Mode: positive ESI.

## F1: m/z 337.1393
    Peak: 337.1385 / 100 <precursor>
    Peak: 320.1115 / 2 <C16H18NO6+>
    Peak: 320.0752 / 1
    Peak: 319.1629 / 1
    Peak: 319.1277 / 18 <C16H19N2O5+>
    Peak: 319.0905 / 7
    Peak: 305.1121 / 1 <C15H17N2O5+>
    Peak: 302.0996 / 1
    Peak: 301.1167 / 2 <C16H17N2O4+>
    Peak: 301.0801 / 1
    Peak: 295.0927 / 1
    Peak: 293.1496 / 1
    Peak: 293.1150 / 2
    Peak: 292.1184 / 1
    Peak: 291.1298 / 3
    Peak: 291.0994 / 4
    Peak: 277.1207 / 2
    Peak: 277.0793 / 1
    Peak: 276.0860 / 1 <C14H14NO5+>
    Peak: 275.1382 / 2 <C15H19N2O3+>
    Peak: 274.1069 / 1 <C15H16NO4+>
    Peak: 274.0699 / 1
    Peak: 273.1219 / 1 <C15H17N2O3+>
    Peak: 273.0854 / 1 <C14H13N2O4+>
    Peak: 263.1014 / 1 <C13H15N2O4+>
    Peak: 260.0891 / 1
    Peak: 247.1073 / 1 <C13H15N2O3+>
    Peak: 220.0968 / 1
What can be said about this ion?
Tentative composition C16H21N2O6+. Estimated probability 0.85. Retention 1.7 min.

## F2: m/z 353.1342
    Peak: 353.1316 / 100 <precursor>
    Peak: 336.1052 / 7 <C16H18NO7+>
    Peak: 335.1592 / 5
    Peak: 335.1215 / 43 <C16H19N2O6+>
    Peak: 335.0849 / 9
    Peak: 325.1025 / 2 <C14H17N2O7+>
    Peak: 321.1063 / 7 <C15H17N2O6+>
    Peak: 318.0947 / 2
    Peak: 317.1116 / 9 <C16H17N2O5+>
    Peak: 309.1435 / 4 <C15H21N2O5+>
    Peak: 309.1039 / 3
    Peak: 308.1097 / 4
    Peak: 307.1271 / 10 <C15H19N2O5+>
    Peak: 307.0904 / 7 <C14H15N2O6+>
    Peak: 293.1102 / 7
    Peak: 292.1166 / 3 <C15H18NO5+>
    Peak: 291.1327 / 4 <C15H19N2O4+>
    Peak: 291.0958 / 2 <C14H15N2O5+>
    Peak: 290.0994 / 4
    Peak: 289.1159 / 6
    Peak: 289.0796 / 3
    Peak: 279.0981 / 2
    Peak: 275.1010 / 3 <C14H15N2O4+>
    Peak: 264.0839 / 2
    Peak: 263.1003 / 3
    Peak: 246.1113 / 2 <C14H16NO3+>
    Peak: 182.0803 / 3 <C9H12NO3+>
    Peak: 163.0366 / 2
Best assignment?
Tentative composition C16H21N2O7+. This spectrum alone may not be enough to confirm it. Estimated probability 0.57. Retention 1.7 min.

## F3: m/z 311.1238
    Peak: 311.1235 / 100 <precursor>
    Peak: 294.0939 / 7
    Peak: 293.1491 / 8
    Peak: 293.1123 / 31 <C14H17N2O5+>
    Peak: 293.0783 / 6
    Peak: 283.1306 / 2
    Peak: 279.1338 / 2
    Peak: 279.0980 / 4
    Peak: 276.0861 / 2 <C14H14NO5+>
    Peak: 275.1398 / 2
    Peak: 275.1010 / 6 <C14H15N2O4+>
    Peak: 269.1114 / 3 <C12H17N2O5+>
    Peak: 267.1324 / 3 <C13H19N2O4+>
    Peak: 266.1383 / 2
    Peak: 266.1011 / 5 <C13H16NO5+>
    Peak: 265.1556 / 2
    Peak: 265.1176 / 13 <C13H17N2O4+>
    Peak: 265.0834 / 2
    Peak: 251.1030 / 5
    Peak: 250.1068 / 2 <C13H16NO4+>
    Peak: 249.1228 / 2 <C13H17N2O3+>
    Peak: 248.0913 / 3 <C13H14NO4+>
    Peak: 247.1100 / 4
    Peak: 237.0903 / 2
    Peak: 224.1279 / 2 <C12H18NO3+>
    Peak: 222.1115 / 2 <C12H16NO3+>
    Peak: 220.0958 / 2 <C12H14NO3+>
    Peak: 180.1012 / 2 <C10H14NO2+>
What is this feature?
Likely formula C14H18N2O6 ([M+H]+, ion C14H19N2O6+). Estimated probability 0.77. Retention 1.8 min.

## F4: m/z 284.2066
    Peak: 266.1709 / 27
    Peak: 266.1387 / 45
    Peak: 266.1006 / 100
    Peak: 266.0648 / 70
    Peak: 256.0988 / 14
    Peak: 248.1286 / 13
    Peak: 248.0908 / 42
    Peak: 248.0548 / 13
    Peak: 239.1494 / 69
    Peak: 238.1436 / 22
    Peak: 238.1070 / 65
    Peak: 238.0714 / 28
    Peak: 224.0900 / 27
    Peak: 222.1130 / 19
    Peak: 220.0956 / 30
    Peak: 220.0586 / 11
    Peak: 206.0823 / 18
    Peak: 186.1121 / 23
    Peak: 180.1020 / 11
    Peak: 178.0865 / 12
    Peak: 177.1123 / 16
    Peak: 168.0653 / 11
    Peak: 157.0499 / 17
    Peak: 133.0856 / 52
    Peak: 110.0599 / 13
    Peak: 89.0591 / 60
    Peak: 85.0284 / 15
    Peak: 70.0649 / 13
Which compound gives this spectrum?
Tentative composition C12H30NO6+. Retention 1.8 min.

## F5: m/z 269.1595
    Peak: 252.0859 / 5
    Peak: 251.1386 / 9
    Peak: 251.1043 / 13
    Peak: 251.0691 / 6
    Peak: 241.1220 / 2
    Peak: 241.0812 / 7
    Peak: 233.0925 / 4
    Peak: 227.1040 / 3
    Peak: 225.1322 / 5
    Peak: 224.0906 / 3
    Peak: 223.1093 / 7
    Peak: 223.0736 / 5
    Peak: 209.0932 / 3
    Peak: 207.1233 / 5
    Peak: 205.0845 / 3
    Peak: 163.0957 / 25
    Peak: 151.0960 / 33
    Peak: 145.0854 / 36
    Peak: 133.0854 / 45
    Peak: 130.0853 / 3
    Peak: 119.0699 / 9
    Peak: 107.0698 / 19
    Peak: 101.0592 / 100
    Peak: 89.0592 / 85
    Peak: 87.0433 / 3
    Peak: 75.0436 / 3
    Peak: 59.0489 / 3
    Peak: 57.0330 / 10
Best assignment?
Tentative formulas, best first: C11H25O7+ (score 0.77, explains 69%). Top candidate: [M+H]+ of C11H24O7. Assuming C11H25O7+: assigned ions: 225.1322 C9H21O6+, 163.0957 C7H15O4+, 151.0960 C6H15O4+, 145.0854 C7H13O3+, 133.0854 C6H13O3+, 119.0699 C5H11O3+, 107.0698 C4H11O3+, 101.0592 C5H9O2+, 89.0592 C4H9O2+, 57.0330 C3H5O+. Retention 1.8 min.

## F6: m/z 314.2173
    Peak: 296.1505 / 38
    Peak: 296.1125 / 54
    Peak: 296.0759 / 23
    Peak: 278.1409 / 10
    Peak: 278.0989 / 21
    Peak: 278.0670 / 15
    Peak: 269.1588 / 100 <C11H25O7+>
    Peak: 268.1182 / 17
    Peak: 268.0999 / 14
    Peak: 268.0795 / 11
    Peak: 254.1386 / 13
    Peak: 254.1018 / 10
    Peak: 254.0644 / 12
    Peak: 250.1071 / 21
    Peak: 250.0712 / 13
    Peak: 236.0916 / 12
    Peak: 234.0770 / 10
    Peak: 207.1232 / 21
    Peak: 195.1221 / 10 <C8H19O5+>
    Peak: 163.0961 / 29 <C7H15O4+>
    Peak: 151.0965 / 19 <C6H15O4+>
    Peak: 145.0856 / 37 <C7H13O3+>
    Peak: 133.0854 / 19 <C6H13O3+>
    Peak: 128.0701 / 12
    Peak: 107.0701 / 17 <C4H11O3+>
    Peak: 101.0592 / 72 <C5H9O2+>
    Peak: 89.0592 / 35 <C4H9O2+>
    Peak: 88.0756 / 13
Annotation?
Likely formula C13H28O7 ([M+NH4]+, ion C13H32NO7+). Estimated probability 0.80. Retention 1.8 min.

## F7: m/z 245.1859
    Peak: 245.1850 / 100 <precursor>
    Peak: 228.1588 / 66 <C12H22NO3+>
    Peak: 227.1749 / 11 <C12H23N2O2+>
    Peak: 227.1067 / 1
    Peak: 227.0818 / 1
    Peak: 217.0973 / 1
    Peak: 217.0852 / 1
    Peak: 209.1643 / 2
    Peak: 199.1108 / 1
    Peak: 199.0744 / 1
    Peak: 132.1015 / 12 <C6H14NO2+>
    Peak: 115.0750 / 1
    Peak: 114.0909 / 16 <C6H12NO+>
    Peak: 96.0805 / 1
Identity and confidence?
[M+H]+ of C12H24N2O3, probably N-(6-aminohexanoyl)-6-aminohexanoic acid, NCCCCCC(=O)NCCCCCC(=O)O. Class: Fatty Acyls. Estimated probability 0.73. Retention 1.9 min.
Structure candidates for C12H24N2O3 [M+H]+, most likely first: 0.73 N-(6-aminohexanoyl)-6-aminohexanoic acid, NCCCCCC(=O)NCCCCCC(=O)O | 0.27 not listed

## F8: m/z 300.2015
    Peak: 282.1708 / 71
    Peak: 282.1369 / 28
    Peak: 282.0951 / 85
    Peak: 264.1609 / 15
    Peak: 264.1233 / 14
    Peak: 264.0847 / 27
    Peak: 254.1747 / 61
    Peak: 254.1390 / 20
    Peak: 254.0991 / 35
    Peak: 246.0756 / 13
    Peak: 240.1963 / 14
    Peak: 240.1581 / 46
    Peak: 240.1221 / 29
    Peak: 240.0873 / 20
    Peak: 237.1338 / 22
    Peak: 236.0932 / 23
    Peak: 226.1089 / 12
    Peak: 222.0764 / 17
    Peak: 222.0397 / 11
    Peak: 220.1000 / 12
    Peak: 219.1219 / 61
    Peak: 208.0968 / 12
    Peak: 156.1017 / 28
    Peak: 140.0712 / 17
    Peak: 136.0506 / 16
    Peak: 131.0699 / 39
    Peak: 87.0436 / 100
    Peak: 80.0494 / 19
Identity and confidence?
Tentative composition C12H30NO7+. This scan alone may not settle the call. Retention 1.9 min.

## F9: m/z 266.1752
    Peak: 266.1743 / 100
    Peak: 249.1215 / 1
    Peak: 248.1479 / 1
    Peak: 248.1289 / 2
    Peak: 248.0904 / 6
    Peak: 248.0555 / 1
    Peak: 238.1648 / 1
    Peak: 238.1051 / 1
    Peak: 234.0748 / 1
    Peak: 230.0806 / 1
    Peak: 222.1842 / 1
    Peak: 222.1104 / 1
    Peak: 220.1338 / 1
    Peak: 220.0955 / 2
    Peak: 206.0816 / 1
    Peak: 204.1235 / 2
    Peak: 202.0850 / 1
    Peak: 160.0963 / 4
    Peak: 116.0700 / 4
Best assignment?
Tentative composition C15H24NO3+. Retention 1.9 min.

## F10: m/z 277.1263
    Peak: 277.1234 / 100 <precursor>
    Peak: 260.1270 / 1
    Peak: 260.0900 / 1
    Peak: 259.1142 / 52 <C10H20NaO6+>
    Peak: 249.1258 / 1
    Peak: 249.0932 / 1
    Peak: 235.1696 / 1
    Peak: 234.0879 / 1
    Peak: 233.1275 / 1
    Peak: 231.1128 / 5
Which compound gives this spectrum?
Tentative composition C10H22NaO7+. This scan alone may not settle the call. Estimated probability 0.71. Retention 2.0 min.

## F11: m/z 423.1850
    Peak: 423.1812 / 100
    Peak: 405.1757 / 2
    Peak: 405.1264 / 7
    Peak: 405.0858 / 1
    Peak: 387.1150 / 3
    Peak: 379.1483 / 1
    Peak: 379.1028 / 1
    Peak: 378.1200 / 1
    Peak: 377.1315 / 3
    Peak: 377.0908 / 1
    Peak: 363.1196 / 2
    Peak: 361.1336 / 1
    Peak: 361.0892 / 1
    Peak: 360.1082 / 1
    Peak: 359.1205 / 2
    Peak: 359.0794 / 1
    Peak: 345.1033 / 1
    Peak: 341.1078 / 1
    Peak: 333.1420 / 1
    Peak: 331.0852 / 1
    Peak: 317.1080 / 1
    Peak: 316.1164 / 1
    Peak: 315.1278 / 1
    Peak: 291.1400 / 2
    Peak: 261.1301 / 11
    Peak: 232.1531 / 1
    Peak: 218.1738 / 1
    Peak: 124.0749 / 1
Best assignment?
Tentative composition C16H32NaO11+. This ion alone may not settle the call. Retention 2.0 min.

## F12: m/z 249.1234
    Peak: 249.1228 / 100 <precursor>
    Peak: 232.0965 / 1 <C13H14NO3+>
    Peak: 231.1482 / 3
    Peak: 231.1125 / 6 <C13H15N2O2+>
    Peak: 231.0757 / 1
    Peak: 231.0391 / 1
    Peak: 221.1284 / 1 <C12H17N2O2+>
    Peak: 221.0558 / 1
    Peak: 205.1329 / 1 <C12H17N2O+>
    Peak: 205.0600 / 1 <C10H9N2O3+>
    Peak: 203.1199 / 1
    Peak: 203.0829 / 1
Which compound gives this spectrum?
Likely formula C13H16N2O3 ([M+H]+, ion C13H17N2O3+). Estimated probability 0.71. Retention 2.0 min.

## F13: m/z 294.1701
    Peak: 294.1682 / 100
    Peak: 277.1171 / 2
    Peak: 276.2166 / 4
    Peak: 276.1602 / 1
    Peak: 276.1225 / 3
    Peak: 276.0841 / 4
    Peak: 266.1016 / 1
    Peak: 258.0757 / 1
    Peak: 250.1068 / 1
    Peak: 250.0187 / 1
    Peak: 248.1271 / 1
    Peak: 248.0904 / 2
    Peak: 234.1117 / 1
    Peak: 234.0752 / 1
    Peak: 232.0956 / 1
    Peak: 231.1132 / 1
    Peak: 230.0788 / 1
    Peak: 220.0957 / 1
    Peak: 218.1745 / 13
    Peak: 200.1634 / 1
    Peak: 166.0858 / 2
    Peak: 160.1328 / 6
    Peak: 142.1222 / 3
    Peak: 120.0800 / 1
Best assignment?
Tentative composition C16H24NO4+. Retention 2.0 min.

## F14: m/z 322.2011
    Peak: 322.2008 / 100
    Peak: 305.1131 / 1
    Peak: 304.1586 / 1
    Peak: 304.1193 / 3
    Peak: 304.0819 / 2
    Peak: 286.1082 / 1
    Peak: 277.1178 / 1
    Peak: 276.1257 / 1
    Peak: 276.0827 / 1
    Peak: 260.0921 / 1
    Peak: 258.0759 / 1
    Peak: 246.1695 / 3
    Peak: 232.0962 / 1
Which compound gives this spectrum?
Tentative composition C18H28NO4+. This scan alone may not settle the call. Retention 2.1 min.

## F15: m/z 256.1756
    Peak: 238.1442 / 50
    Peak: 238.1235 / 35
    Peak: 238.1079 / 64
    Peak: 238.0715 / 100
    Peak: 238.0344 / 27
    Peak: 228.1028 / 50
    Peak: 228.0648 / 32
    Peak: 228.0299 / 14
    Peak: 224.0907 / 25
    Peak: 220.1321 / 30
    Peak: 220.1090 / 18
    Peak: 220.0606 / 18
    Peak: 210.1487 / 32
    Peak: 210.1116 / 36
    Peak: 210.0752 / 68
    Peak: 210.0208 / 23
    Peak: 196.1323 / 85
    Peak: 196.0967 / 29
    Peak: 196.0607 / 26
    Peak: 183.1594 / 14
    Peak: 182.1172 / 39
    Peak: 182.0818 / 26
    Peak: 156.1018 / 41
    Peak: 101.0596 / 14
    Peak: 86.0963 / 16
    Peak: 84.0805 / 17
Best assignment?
Tentative composition C10H26NO6+. This ion alone may not settle the call. Retention 2.2 min.

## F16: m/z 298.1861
    Peak: 280.1910 / 16
    Peak: 280.1560 / 6
    Peak: 280.1162 / 28
    Peak: 280.0799 / 33
    Peak: 262.1055 / 10
    Peak: 262.0703 / 17
    Peak: 253.1276 / 82 <C10H21O7+>
    Peak: 252.1214 / 9
    Peak: 252.0860 / 11
    Peak: 238.1057 / 8
    Peak: 236.0909 / 5
    Peak: 235.1168 / 38 <C10H19O6+>
    Peak: 234.1110 / 9
    Peak: 234.0764 / 5
    Peak: 207.1220 / 100 <C9H19O5+>
    Peak: 186.1120 / 10 <C9H16NO3+>
    Peak: 168.1017 / 6 <C9H14NO2+>
    Peak: 163.0965 / 5 <C7H15O4+>
    Peak: 151.0957 / 13 <C6H15O4+>
    Peak: 147.0648 / 21 <C6H11O4+>
    Peak: 136.0612 / 64
    Peak: 133.0854 / 74 <C6H13O3+>
    Peak: 131.0698 / 33 <C6H11O3+>
    Peak: 121.0854 / 33 <C5H13O3+>
    Peak: 107.0698 / 7 <C4H11O3+>
    Peak: 103.0384 / 70 <C4H7O3+>
    Peak: 89.0592 / 28 <C4H9O2+>
    Peak: 87.0436 / 9 <C4H7O2+>
What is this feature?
Likely formula C12H24O7 ([M+NH4]+, ion C12H28NO7+). Estimated probability 0.80. Retention 2.2 min.
Structure candidates for C12H24O7 [M+NH4]+, most likely first: 0.26 CCOC(=O)COCCOCCOCCOCCO | 0.74 not listed

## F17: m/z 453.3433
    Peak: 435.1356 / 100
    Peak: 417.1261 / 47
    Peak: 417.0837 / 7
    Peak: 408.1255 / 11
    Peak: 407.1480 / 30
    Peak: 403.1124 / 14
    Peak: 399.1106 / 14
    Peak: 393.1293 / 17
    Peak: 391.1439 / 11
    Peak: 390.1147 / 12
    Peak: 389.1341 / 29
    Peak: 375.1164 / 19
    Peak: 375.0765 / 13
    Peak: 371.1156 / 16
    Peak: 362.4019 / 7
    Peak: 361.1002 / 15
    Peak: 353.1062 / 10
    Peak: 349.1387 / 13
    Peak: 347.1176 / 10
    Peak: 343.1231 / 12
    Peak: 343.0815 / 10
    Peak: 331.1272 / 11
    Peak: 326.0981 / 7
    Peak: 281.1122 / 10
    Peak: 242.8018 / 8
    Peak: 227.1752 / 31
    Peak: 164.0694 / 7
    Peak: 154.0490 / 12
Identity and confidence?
Tentative composition C24H45N4O4+. This scan alone may not settle the call. Retention 2.3 min.

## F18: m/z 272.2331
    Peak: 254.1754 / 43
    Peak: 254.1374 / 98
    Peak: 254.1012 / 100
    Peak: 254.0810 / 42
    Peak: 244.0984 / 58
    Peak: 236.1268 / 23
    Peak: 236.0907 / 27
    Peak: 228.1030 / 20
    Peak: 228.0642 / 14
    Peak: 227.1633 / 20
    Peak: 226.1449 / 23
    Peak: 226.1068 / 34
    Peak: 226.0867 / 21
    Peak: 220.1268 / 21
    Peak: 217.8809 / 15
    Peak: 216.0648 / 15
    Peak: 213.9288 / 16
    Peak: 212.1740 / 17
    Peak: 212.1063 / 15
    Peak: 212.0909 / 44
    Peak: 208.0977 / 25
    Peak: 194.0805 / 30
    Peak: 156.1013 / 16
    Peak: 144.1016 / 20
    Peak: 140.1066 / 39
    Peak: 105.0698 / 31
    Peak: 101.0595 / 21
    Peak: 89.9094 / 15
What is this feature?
Tentative composition C14H30N3O2+. This scan alone may not settle the call. Retention 2.3 min.

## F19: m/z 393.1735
    Peak: 393.1714 / 100 <precursor>
    Peak: 375.1560 / 1
    Peak: 375.1174 / 1
    Peak: 347.1225 / 1
    Peak: 317.1128 / 1
    Peak: 262.1336 / 2
    Peak: 261.1302 / 24 <C10H22NaO6+>
What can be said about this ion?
Likely formula C15H30O10 ([M+Na]+, ion C15H30NaO10+). Estimated probability 0.71. Retention 2.3 min.

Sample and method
Source given for the study: environmental samples
Acquired on: LTQ Orbitrap Elite
Study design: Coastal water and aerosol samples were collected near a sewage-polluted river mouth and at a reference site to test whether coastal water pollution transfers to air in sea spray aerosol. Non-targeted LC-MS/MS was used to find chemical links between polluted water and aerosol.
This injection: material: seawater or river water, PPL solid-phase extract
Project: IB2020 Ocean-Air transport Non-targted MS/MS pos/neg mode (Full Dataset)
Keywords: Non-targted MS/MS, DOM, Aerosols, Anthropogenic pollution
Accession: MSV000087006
